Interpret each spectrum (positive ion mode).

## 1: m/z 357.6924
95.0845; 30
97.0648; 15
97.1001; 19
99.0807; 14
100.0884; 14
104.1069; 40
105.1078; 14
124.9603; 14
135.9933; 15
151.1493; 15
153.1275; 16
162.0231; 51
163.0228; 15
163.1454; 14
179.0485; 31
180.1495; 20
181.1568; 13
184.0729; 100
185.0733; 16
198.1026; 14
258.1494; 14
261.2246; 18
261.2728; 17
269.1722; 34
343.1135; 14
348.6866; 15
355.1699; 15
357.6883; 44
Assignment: Fragments with one fitting formula: 151.1493 C11H19+, 104.1069 C5H14NO+, 97.1001 C7H13+. No confident formula. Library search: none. RT = 3.9 min

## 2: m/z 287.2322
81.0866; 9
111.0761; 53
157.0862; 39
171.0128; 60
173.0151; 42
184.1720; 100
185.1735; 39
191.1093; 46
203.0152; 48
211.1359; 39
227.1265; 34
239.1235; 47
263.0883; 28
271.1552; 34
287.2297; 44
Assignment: Composition C15H31N2O3+; not identified further. A better scan would help confirm this. Much of the strong signal is not assigned to this ion. RT = 3.4 min

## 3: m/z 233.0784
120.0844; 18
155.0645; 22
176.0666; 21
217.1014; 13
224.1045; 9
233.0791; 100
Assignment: Composition C11H14NaO4+; not identified further. This ion alone may not settle the call. RT = 3.5 min

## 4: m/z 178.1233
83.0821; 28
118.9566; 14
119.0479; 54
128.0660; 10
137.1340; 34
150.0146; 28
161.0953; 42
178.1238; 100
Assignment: Tentative composition C11H16NO+. RT = 3.7 min

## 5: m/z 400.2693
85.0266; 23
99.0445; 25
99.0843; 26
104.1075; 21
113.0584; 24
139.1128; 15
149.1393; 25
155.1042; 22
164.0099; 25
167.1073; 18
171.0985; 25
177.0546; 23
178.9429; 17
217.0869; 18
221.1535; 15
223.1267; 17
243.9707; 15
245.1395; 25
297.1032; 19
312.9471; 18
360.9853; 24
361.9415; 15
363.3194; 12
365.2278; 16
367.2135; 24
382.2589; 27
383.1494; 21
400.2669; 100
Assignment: Neutral losses: H2O to 382.2589. Fragments with one fitting formula: 149.1393 C5H17N4O+, 139.1128 C9H15O+, 104.1075 C5H14NO+. No confident formula. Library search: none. RT = 3.8 min

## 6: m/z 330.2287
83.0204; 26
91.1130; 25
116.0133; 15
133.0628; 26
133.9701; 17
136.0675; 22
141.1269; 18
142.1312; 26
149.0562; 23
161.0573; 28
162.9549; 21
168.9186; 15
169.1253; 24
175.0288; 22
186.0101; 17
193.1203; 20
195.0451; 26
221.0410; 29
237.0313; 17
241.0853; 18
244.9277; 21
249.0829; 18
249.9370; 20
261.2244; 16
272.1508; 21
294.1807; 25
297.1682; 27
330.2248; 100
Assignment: Tentative composition C17H32NO5+. A better scan would help confirm this. Much of the strong signal is not assigned to this ion. RT = 3.4 min

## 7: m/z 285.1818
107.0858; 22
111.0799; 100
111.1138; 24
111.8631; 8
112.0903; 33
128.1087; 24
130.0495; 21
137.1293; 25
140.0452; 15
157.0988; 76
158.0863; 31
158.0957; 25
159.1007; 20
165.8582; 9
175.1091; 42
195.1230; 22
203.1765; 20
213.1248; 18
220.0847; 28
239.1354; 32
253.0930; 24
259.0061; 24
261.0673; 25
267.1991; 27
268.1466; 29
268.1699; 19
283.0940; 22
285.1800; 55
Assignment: Composition C14H25N2O4+; not identified further. A better scan would help confirm this. Much of the strong signal is not assigned to this ion. RT = 3.6 min

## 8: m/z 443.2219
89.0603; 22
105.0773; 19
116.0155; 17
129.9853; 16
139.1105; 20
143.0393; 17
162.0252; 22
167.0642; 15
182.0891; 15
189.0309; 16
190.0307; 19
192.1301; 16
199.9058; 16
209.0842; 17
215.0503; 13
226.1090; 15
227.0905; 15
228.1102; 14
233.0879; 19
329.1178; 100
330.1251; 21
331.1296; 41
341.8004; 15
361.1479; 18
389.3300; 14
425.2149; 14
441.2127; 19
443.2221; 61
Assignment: Fragments with one fitting formula: 89.0603 C4H9O2+. Tentative formulas, best first: C21H35N2O6S+, score 0.21. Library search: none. RT = 3.7 min

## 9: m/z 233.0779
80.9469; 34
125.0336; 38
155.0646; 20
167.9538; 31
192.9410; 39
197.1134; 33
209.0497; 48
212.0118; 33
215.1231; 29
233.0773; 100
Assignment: Tentative composition C11H14NaO4+. A better scan would help confirm this. Much of the strong signal is not assigned to this ion. RT = 3.9 min

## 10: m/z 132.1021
86.0673; 7
86.0962; 75 "C5H12N+ (CH2O2 lost)"
86.1227; 4
87.0989; 16
114.1028; 11
132.1022; 100 "precursor"
Assignment: [M+H]+ of C6H13NO2; a weak lead is Leucine, CC(C)CC(N)C(=O)O or something close to it. Likely class: Carboxylic acids and derivatives. A better scan would help confirm this. Confidence 0.67. RT = 3.7 min.
Candidates for C6H13NO2 [M+H]+, with the chance of each: Leucine, CC(C)CC(N)C(=O)O 67%; Isoleucine, CCC(C)C(N)C(=O)O 4%; other 29%

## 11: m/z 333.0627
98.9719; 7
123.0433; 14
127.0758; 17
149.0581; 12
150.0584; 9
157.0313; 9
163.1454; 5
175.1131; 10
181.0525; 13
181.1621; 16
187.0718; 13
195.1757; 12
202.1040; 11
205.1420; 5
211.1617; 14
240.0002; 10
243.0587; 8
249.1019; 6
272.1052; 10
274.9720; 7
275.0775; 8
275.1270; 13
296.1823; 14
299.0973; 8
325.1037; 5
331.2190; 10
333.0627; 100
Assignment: Composition C12H14N4NaO4S+; not identified further. This ion alone may not settle the call. RT = 3.6 min

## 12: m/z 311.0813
83.0168; 2
86.0323; 1
90.8893; 1
93.0594; 2
108.0445; 3 "C6H6NO+"
127.0467; 2
141.0515; 2
141.1719; 2
155.9297; 2
156.0121; 11 "C6H6NO2S+ (C6H9N3O2 lost)"
156.0464; 2
156.0765; 25 "C6H10N3O2+ (C6H5NO2S lost)"
156.1025; 2
157.0775; 2
173.0596; 2
175.0395; 2 "C10H7O3+ (C2H8N4OS lost)"
200.1953; 2
209.1187; 2
218.0222; 4 "C6H8N3O4S+ (C6H7N lost)"
218.0604; 2
234.2121; 2
236.0345; 2
245.1041; 9 "C12H13N4O2+ (H2O2S lost)"
246.1053; 2
269.0544; 2
280.3347; 2
280.8375; 2
311.0826; 100 "precursor"
Assignment: [M+H]+ of C12H14N4O4S; best candidate, uncertain: Sulfadimethoxine, COc1cc(NS(=O)(=O)c2ccc(N)cc2)nc(OC)n1. Likely class: Benzene and substituted derivatives. Confidence 0.56. RT = 3.6 min.
Candidates for C12H14N4O4S [M+H]+, with the chance of each: Sulfadimethoxine, COc1cc(NS(=O)(=O)c2ccc(N)cc2)nc(OC)n1 56%; Sulfadoxine, COc1ncnc(NS(=O)(=O)c2ccc(N)cc2)c1OC 18%; sulphamoprine, COc1cc(OC)nc(NS(=O)(=O)c2ccc(N)cc2)n1 16%; other 10%

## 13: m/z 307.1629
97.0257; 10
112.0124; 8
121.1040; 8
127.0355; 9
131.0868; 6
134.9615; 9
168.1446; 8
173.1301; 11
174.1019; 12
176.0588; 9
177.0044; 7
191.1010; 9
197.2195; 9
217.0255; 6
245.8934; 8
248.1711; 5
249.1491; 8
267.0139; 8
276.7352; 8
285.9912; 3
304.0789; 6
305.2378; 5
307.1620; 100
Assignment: Composition C14H24N2NaO4+; not identified further. This ion alone may not settle the call. RT = 3.7 min

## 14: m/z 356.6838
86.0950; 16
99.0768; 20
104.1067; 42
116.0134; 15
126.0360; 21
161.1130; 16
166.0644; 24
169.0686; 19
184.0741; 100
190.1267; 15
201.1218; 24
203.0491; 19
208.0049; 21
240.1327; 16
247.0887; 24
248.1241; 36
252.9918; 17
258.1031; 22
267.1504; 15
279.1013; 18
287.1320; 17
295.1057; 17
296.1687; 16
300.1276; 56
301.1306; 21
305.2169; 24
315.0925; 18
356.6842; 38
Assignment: Fragments with one fitting formula: 104.1067 C5H14NO+, 86.0950 C5H12N+. No confident formula. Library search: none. RT = 3.7 min

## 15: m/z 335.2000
83.0840; 9 "C6H11+"
97.1024; 8 "C7H13+"
116.0177; 6 "C4H6NOS+"
117.9160; 6
137.0595; 7 "C8H9O2+ (C7H22N2O2S lost)"
140.0734; 7
144.0099; 21 "C5H6NO2S+ (C10H25NO2 lost)"
157.1668; 9
161.9340; 6
162.0229; 100 "C5H8NO3S+ (C10H23NO lost)"
163.0261; 6
164.0175; 5 "C8H6NOS+ (C7H25NO3 lost)"
179.0480; 6
179.0539; 9 "C10H11OS+ (C5H20N2O3 lost)"
189.0755; 7
208.0679; 7
215.1494; 8
216.1458; 7
265.8360; 7
268.8848; 7
272.1347; 5
277.1056; 6
279.1212; 6
317.2769; 8
318.1742; 28 "C15H28NO4S+ (NH3 lost)"
319.1798; 8
320.1764; 8
335.2023; 44 "precursor"
Assignment: Tentative composition C15H31N2O4S+. Confidence 0.53. RT = 3.8 min

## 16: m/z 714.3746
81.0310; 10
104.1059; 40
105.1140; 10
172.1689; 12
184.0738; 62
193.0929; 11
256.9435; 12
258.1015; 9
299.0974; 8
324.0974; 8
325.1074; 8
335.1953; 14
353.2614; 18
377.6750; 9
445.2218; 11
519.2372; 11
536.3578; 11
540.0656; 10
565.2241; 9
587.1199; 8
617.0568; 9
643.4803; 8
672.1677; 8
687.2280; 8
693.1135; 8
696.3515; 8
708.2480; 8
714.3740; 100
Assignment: Fragments with one fitting formula: 105.1140 C3H13N4+, 104.1059 C5H14NO+. No confident formula. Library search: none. RT = 4.0 min

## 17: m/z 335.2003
81.0704; 5 "C6H9+"
97.1001; 4 "C7H13+"
103.0232; 4
116.0150; 10 "C4H6NOS+"
144.0134; 16
162.0218; 100 "C5H8NO3S+ (C10H23NO lost)"
164.0233; 4
171.1226; 6
179.0503; 12
215.1452; 6 "C12H23OS+ (C3H8N2O3 lost)"
299.0973; 4
318.1746; 68 "C15H28NO4S+ (NH3 lost)"
318.3329; 4
319.1737; 12
335.2001; 44 "precursor"
Assignment: Tentative composition C15H31N2O4S+. Confidence 0.53. RT = 3.7 min

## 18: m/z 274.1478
81.0685; 96 "C6H9+ (C7H15NO3S lost)"
82.0722; 15
95.0845; 35 "C7H11+ (C6H13NO3S lost)"
120.9945; 32 "C3H5O3S+ (C10H19N lost)"
135.1161; 11 "C10H15+ (C3H9NO3S lost)"
137.1339; 61
138.0210; 100 "C3H8NO3S+ (C10H16 lost)"
139.0220; 23
139.1268; 9
140.0216; 17
144.0299; 18
172.1349; 17
229.0446; 10
229.0807; 13
250.9437; 8
255.1367; 15
257.0677; 10
262.2729; 7
Assignment: Ion C13H24NO3S+, likely [M+H]+ of C13H23NO3S; structure open. A better scan would help confirm this. Confidence 0.74. RT = 3.5 min

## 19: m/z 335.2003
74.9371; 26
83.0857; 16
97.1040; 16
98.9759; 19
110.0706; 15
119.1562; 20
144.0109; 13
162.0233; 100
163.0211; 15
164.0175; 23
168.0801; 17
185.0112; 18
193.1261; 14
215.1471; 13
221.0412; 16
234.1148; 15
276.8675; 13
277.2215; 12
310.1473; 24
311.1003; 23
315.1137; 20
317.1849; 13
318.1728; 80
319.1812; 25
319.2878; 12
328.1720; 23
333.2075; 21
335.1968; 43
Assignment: Neutral losses: NH3 to 318.1728. Fragments with one fitting formula: 83.0857 C6H11+. Tentative formulas, best first: C15H31N2O4S+, score 0.46. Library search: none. RT = 3.8 min

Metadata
Species: Homo sapiens
Acquired on: maXis
Sample metadata: clinical group: healthy; time: week 6; material: skin swab, Armpit; method: C18 positive ESI, maXis Q-TOF; treatment: common beauty products applied
Study: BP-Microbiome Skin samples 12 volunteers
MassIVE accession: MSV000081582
